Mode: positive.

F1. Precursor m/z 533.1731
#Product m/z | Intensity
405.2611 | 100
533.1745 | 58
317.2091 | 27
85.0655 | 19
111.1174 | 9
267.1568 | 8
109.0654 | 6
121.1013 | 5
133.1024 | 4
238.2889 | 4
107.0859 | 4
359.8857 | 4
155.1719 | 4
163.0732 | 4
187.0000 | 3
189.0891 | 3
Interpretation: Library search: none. No formula scored well. By mass alone: 111.1174 C8H15+, 109.0654 C7H9O+, 85.0655 C5H9O+. Retention 538 s.

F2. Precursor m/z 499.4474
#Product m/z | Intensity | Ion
158.1178 | 100 | C8H16NO2+
140.1072 | 65 | C8H14NO+
95.0861 | 15 | C7H11+
422.3628 | 10 | 
97.1018 | 6 | C7H13+
404.3525 | 4 | C26H46NO2+ (C3H13NO2 lost)
186.1491 | 3 | 
123.0809 | 3 | 
467.3309 | 3 | 
141.0911 | 2 | 
282.2797 | 2 | 
122.0969 | 1 | 
159.1021 | 1 | 
81.0708 | 1 | 
112.1124 | 1 | 
Interpretation: Likely the lipid CAR 22:1 (C29H55NO4, [M+NH4]+). Retention 538 s.

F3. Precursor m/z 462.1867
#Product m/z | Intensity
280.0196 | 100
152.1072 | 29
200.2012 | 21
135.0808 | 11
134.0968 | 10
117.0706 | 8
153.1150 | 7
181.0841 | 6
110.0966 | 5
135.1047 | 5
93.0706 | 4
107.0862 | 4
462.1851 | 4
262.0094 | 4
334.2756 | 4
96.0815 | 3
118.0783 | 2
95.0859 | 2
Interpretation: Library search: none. No formula scored well. By mass alone: 135.0808 C9H11O+, 134.0968 C9H12N+, 117.0706 C9H9+, 110.0966 C7H12N+. Retention 541 s.

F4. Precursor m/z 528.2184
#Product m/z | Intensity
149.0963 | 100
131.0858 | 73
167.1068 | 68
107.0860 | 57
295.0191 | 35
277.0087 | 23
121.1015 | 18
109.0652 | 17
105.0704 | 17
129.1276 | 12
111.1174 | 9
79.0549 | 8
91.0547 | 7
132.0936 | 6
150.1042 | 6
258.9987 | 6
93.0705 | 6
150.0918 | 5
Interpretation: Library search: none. Ranked ion formulas (unconfirmed): C23H34N3O11+, score 0.11. By mass alone: 150.0918 C9H12NO+, 131.0858 C10H11+, 121.1015 C9H13+, 111.1174 C8H15+, 109.0652 C7H9O+, 107.0860 C8H11+, 105.0704 C8H9+, 93.0705 C7H9+, 91.0547 C7H7+, 79.0549 C6H7+. Retention 542 s.

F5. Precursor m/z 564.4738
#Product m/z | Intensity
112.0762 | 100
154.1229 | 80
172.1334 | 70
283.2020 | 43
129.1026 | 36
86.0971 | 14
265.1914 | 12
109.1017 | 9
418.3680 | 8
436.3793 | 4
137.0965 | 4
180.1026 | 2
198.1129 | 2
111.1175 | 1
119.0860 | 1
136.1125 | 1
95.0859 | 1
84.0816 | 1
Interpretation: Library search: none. Ranked ion formulas (unconfirmed): C33H62N3O4+, score 0.40. By mass alone: 129.1026 C6H13N2O+, 112.0762 C6H10NO+, 109.1017 C8H13+, 86.0971 C5H12N+. Retention 543 s.

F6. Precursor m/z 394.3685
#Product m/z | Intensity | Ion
95.0861 | 100 | C7H11+
113.0965 | 74 | C7H13O+
130.1229 | 44 | C7H16NO+
282.2797 | 34 | C18H36NO+ (C7H12O lost)
112.1125 | 15 | C7H14N+
265.2535 | 10 | C18H33O+ (C7H15NO lost)
247.2417 | 8 | 
394.3694 | 8 | C25H48NO2+ (precursor)
83.0864 | 6 | C6H11+
97.1018 | 6 | C7H13+
135.1170 | 5 | C10H15+
81.0705 | 5 | C6H9+
149.1328 | 5 | C11H17+
93.0704 | 4 | 
121.1013 | 3 | 
128.1076 | 3 | 
109.1015 | 3 | 
111.1173 | 3 | 
Interpretation: C25H48NO2+; most likely C25H47NO2 as [M+H]+. No structure assigned. Retention 544 s.

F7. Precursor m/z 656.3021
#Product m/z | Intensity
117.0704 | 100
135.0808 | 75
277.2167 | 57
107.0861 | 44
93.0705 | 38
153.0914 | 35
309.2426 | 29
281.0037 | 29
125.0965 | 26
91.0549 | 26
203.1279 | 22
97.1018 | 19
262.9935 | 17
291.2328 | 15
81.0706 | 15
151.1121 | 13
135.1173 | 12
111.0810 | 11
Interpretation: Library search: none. No formula scored well. By mass alone: 151.1121 C10H15O+, 135.1173 C10H15+, 135.0808 C9H11O+, 125.0965 C8H13O+, 117.0704 C9H9+, 111.0810 C7H11O+, 107.0861 C8H11+, 97.1018 C7H13+, 93.0705 C7H9+, 91.0549 C7H7+, 81.0706 C6H9+. Often a marker: 91.0549 (benzyl or tropylium); isomers are possible. Retention 547 s.

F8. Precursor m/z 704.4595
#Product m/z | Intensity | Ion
471.2956 | 100 | C25H43O8+
139.1120 | 77 | C9H15O+
121.1015 | 45 | C9H13+
217.1437 | 44 | C11H21O4+
81.0705 | 18 | C6H9+
93.0705 | 14 | C7H9+
149.0966 | 14 | C10H13O+
655.4089 | 10 | C35H59O11+ (CH7NO lost)
79.0549 | 8 | C6H7+
95.0863 | 7 | C7H11+
167.1067 | 7 | C10H15O2+
131.0855 | 6 | C10H11+
111.1176 | 6 | C8H15+
497.4076 | 5 | 
107.0859 | 5 | C8H11+
176.1541 | 5 | 
97.1020 | 4 | C7H13+
263.8969 | 4 | 
Interpretation: Best ion formula, uncertain: C36H66NO12+. Retention 547 s.
Ranked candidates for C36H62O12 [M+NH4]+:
  0.12 CCC(COC(=O)CCCCCCCCC(=O)O)(COC(=O)CCCCCCCCC(=O)O)COC(=O)CCCCCCCCC(=O)O
  0.88 something else

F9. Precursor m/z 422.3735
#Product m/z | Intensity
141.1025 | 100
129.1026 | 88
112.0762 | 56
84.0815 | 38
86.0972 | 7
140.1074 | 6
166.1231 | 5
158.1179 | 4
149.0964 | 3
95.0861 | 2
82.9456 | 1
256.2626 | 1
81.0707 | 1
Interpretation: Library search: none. Ranked ion formulas (unconfirmed): C25H48N3O2+, score 0.29. By mass alone: 140.1074 C8H14NO+, 129.1026 C6H13N2O+, 112.0762 C6H10NO+, 86.0972 C5H12N+, 84.0815 C5H10N+. Often a marker: 84.0815 (lysine or pipecolate immonium); isomers are possible. Retention 549 s.

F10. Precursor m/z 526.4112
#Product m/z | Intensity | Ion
93.0705 | 100 | C7H9+
133.1015 | 96 | C10H13+
151.1120 | 88 | C10H15O+
277.2166 | 40 | C18H29O2+
309.2422 | 20 | 
203.1287 | 18 | C10H19O4+
107.0861 | 17 | C8H11+
91.0549 | 14 | C7H7+
323.2596 | 12 | C20H35O3+
105.0705 | 11 | C8H9+
125.0968 | 10 | C8H13O+
81.0706 | 9 | C6H9+
291.2331 | 8 | C19H31O2+
259.2072 | 8 | C18H27O+
97.1019 | 7 | C7H13+
121.1016 | 7 | C9H13+
95.0860 | 7 | C7H11+
109.1014 | 7 | C8H13+
Interpretation: Best ion formula, uncertain: C30H56NO6+. Retention 549 s.

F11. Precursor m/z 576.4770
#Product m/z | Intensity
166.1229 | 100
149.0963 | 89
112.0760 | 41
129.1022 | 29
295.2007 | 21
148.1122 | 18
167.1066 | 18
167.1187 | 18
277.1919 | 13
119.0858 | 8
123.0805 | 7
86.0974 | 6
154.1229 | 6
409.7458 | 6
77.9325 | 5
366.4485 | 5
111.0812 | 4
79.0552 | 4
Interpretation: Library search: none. No formula scored well. By mass alone: 167.1187 C9H15N2O+, 148.1122 C10H14N+, 119.0858 C9H11+, 112.0760 C6H10NO+, 86.0974 C5H12N+. Retention 550 s.

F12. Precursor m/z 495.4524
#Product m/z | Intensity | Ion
133.1014 | 100 | C10H13+
93.0705 | 98 | C7H9+
151.1120 | 91 | C10H15O+
282.2793 | 33 | C18H36NO+
168.1385 | 18 | C10H18NO+
110.0968 | 9 | C7H12N+
91.0548 | 9 | C7H7+
150.1281 | 9 | C10H16N+
105.0705 | 6 | C8H9+
265.2531 | 6 | C18H33O+
81.0706 | 5 | C6H9+
247.2428 | 5 | C18H31+
109.1015 | 4 | C8H13+
432.3842 | 4 | 
95.0860 | 4 | 
97.1018 | 3 | 
83.0862 | 3 | 
121.1017 | 3 | 
Interpretation: Best ion formula, uncertain: C30H59N2O3+. This ion alone may not settle the call. Retention 551 s.

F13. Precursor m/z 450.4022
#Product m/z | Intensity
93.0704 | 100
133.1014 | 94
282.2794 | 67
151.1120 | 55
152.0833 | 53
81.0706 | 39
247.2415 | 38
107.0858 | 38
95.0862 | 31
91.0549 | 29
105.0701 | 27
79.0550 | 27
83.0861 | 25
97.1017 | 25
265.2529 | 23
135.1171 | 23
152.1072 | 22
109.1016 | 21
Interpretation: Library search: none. No formula scored well. By mass alone: 135.1171 C10H15+, 133.1014 C10H13+, 109.1016 C8H13+, 107.0858 C8H11+, 105.0701 C8H9+, 97.1017 C7H13+, 95.0862 C7H11+, 93.0704 C7H9+, 91.0549 C7H7+, 83.0861 C6H11+, 81.0706 C6H9+, 79.0550 C6H7+. Often a marker: 91.0549 (benzyl or tropylium); isomers are possible. Retention 551 s.

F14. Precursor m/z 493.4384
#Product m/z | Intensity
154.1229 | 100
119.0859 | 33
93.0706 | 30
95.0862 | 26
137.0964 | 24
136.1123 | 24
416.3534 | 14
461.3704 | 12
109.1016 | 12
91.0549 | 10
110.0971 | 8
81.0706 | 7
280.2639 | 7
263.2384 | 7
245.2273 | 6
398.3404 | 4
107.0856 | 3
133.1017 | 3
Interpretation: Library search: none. Ranked ion formulas (unconfirmed): C30H57N2O3+, score 0.23. By mass alone: 136.1123 C9H14N+, 119.0859 C9H11+, 110.0971 C7H12N+, 109.1016 C8H13+, 95.0862 C7H11+, 93.0706 C7H9+, 91.0549 C7H7+, 81.0706 C6H9+. Retention 557 s.

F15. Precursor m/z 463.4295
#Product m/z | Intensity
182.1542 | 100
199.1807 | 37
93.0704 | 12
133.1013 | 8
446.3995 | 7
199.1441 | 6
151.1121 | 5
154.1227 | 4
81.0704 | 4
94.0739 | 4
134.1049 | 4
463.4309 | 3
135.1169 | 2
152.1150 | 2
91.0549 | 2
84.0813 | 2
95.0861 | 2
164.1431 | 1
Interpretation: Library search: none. No formula scored well. By mass alone: 133.1013 C10H13+, 93.0704 C7H9+. Retention 560 s.

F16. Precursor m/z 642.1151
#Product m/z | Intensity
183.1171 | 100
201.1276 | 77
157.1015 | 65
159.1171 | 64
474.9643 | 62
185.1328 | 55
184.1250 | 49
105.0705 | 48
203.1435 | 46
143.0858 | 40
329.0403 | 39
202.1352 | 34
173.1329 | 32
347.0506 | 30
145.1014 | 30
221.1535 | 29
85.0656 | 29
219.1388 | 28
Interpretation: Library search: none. No formula scored well. By mass alone: 173.1329 C13H17+, 159.1171 C12H15+, 157.1015 C12H13+, 145.1014 C11H13+, 143.0858 C11H11+, 105.0705 C8H9+, 85.0656 C5H9O+. Retention 562 s.

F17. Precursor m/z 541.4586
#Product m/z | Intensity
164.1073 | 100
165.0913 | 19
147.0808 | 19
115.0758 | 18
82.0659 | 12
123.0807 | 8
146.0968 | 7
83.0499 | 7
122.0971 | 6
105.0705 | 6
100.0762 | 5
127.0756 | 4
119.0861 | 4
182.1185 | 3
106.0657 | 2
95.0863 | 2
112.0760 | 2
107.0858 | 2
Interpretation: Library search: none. Ranked ion formulas (unconfirmed): C31H61N2O5+, score 0.80. Assuming C31H61N2O5+: assigned ions: 165.0913 C10H13O2+, 164.1073 C10H14NO+, 147.0808 C10H11O+, 146.0968 C10H12N+, 123.0807 C8H11O+, 122.0971 C8H12N+, 115.0758 C6H11O2+, 105.0705 C8H9+, 100.0762 C5H10NO+, 83.0499 C5H7O+, 82.0659 C5H8N+. Retention 562 s.

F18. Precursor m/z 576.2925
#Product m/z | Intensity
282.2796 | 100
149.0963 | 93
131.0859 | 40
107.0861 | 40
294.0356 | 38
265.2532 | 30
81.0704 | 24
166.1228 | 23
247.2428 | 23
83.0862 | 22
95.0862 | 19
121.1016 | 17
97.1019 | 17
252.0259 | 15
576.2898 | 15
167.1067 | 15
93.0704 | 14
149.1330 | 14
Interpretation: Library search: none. Ranked ion formulas (unconfirmed): C29H42N3O9+, score 0.22; C27H47NO10P+, score 0.22. By mass alone: 149.1330 C11H17+, 131.0859 C10H11+, 121.1016 C9H13+, 107.0861 C8H11+, 97.1019 C7H13+, 95.0862 C7H11+, 93.0704 C7H9+, 83.0862 C6H11+, 81.0704 C6H9+. Retention 568 s.

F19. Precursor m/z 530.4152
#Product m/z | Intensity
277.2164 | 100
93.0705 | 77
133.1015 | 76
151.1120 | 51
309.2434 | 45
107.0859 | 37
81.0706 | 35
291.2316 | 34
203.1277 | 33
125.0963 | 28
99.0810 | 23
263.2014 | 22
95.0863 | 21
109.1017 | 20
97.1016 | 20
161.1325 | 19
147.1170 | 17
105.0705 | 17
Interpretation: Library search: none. No formula scored well. By mass alone: 161.1325 C12H17+, 147.1170 C11H15+, 133.1015 C10H13+, 109.1017 C8H13+, 107.0859 C8H11+, 105.0705 C8H9+, 99.0810 C6H11O+, 97.1016 C7H13+, 95.0863 C7H11+, 93.0705 C7H9+, 81.0706 C6H9+. Retention 569 s.

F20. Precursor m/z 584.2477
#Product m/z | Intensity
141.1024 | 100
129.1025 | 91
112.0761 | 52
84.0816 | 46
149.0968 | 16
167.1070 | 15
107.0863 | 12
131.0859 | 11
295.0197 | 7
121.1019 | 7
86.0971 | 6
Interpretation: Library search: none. No formula scored well. By mass alone: 149.0968 C10H13O+, 131.0859 C10H11+, 129.1025 C6H13N2O+, 121.1019 C9H13+, 112.0761 C6H10NO+, 107.0863 C8H11+, 86.0971 C5H12N+, 84.0816 C5H10N+. Often a marker: 84.0816 (lysine or pipecolate immonium); isomers are possible. Retention 570 s.

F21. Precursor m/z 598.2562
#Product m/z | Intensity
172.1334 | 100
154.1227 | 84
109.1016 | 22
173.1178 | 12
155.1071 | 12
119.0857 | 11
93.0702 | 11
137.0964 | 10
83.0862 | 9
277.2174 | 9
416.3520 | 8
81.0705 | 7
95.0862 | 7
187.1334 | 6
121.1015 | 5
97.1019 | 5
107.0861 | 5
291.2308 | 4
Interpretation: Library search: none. No formula scored well. By mass alone: 173.1178 C9H17O3+, 155.1071 C9H15O2+, 137.0964 C9H13O+, 119.0857 C9H11+, 109.1016 C8H13+, 95.0862 C7H11+, 93.0702 C7H9+, 83.0862 C6H11+, 81.0705 C6H9+. Retention 571 s.

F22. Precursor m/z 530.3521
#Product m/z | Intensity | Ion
93.0705 | 100 | C7H9+
133.1014 | 85 | C10H13+
277.2161 | 77 | 
203.1278 | 57 | C10H19O4+
151.1117 | 54 | C10H15O+
309.2424 | 43 | 
107.0860 | 40 | C8H11+
125.0962 | 36 | C8H13O+
291.2317 | 31 | 
81.0707 | 24 | C6H9+
97.1019 | 24 | C7H13+
109.1020 | 17 | C8H13+
105.0707 | 17 | C8H9+
259.2076 | 15 | C18H27O+
95.0864 | 15 | C7H11+
135.0810 | 15 | C9H11O+
135.1176 | 15 | C10H15+
79.0553 | 13 | C6H7+
Interpretation: Best ion formula, uncertain: C24H52NO11+. The call may need more than this one scan. Retention 572 s.

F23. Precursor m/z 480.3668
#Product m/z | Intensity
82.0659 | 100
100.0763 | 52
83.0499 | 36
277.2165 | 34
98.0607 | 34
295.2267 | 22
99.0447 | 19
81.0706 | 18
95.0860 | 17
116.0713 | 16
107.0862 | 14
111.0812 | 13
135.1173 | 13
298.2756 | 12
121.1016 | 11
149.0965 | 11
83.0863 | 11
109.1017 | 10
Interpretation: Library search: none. Ranked ion formulas (unconfirmed): C28H50NO5+, score 0.38. By mass alone: 149.0965 C10H13O+, 135.1173 C10H15+, 121.1016 C9H13+, 116.0713 C5H10NO2+, 111.0812 C7H11O+, 109.1017 C8H13+, 107.0862 C8H11+, 100.0763 C5H10NO+, 99.0447 C5H7O2+, 98.0607 C5H8NO+, 95.0860 C7H11+, 83.0863 C6H11+, 83.0499 C5H7O+, 82.0659 C5H8N+, 81.0706 C6H9+. Retention 577 s.

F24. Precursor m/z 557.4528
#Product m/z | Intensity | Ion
82.0659 | 100 | C5H8N+
100.0763 | 45 | C5H10NO+
364.3211 | 28 | C23H42NO2+ (C8H19NO4 lost)
98.0606 | 23 | C5H8NO+
99.0447 | 23 | C5H7O2+
116.0711 | 21 | C5H10NO2+
83.0499 | 18 | C5H7O+
298.2747 | 13 | C18H36NO2+
265.2524 | 12 | 
84.0452 | 11 | C4H6NO+
81.0707 | 8 | C6H9+
95.0862 | 8 | C7H11+
557.4481 | 8 | 
247.2431 | 7 | C18H31+
121.1016 | 6 | C9H13+
115.0758 | 6 | C6H11O2+
128.1073 | 5 | C7H14NO+
109.1014 | 5 | C8H13+
Interpretation: Best ion formula, uncertain: C31H61N2O6+. Retention 577 s.

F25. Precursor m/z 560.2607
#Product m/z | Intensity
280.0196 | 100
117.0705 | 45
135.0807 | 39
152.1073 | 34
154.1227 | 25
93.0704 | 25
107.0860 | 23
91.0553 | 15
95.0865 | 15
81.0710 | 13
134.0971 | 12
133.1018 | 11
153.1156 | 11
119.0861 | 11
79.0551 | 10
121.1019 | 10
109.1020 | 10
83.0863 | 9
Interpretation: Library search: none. No formula scored well. By mass alone: 134.0971 C9H12N+, 133.1018 C10H13+, 121.1019 C9H13+, 119.0861 C9H11+, 117.0705 C9H9+, 109.1020 C8H13+, 107.0860 C8H11+, 95.0865 C7H11+, 93.0704 C7H9+, 91.0553 C7H7+, 83.0863 C6H11+, 79.0551 C6H7+. Often a marker: 91.0553 (benzyl or tropylium); isomers are possible. Retention 577 s.

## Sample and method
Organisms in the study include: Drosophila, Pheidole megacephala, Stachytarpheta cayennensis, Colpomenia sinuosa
Acquired on: Q Exactive
Latitude and longitude as deposited: 21.64 N, 158.07 W
Material: seawater dissolved organic matter
Method: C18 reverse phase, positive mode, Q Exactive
Extract: methanol (100%)
Study: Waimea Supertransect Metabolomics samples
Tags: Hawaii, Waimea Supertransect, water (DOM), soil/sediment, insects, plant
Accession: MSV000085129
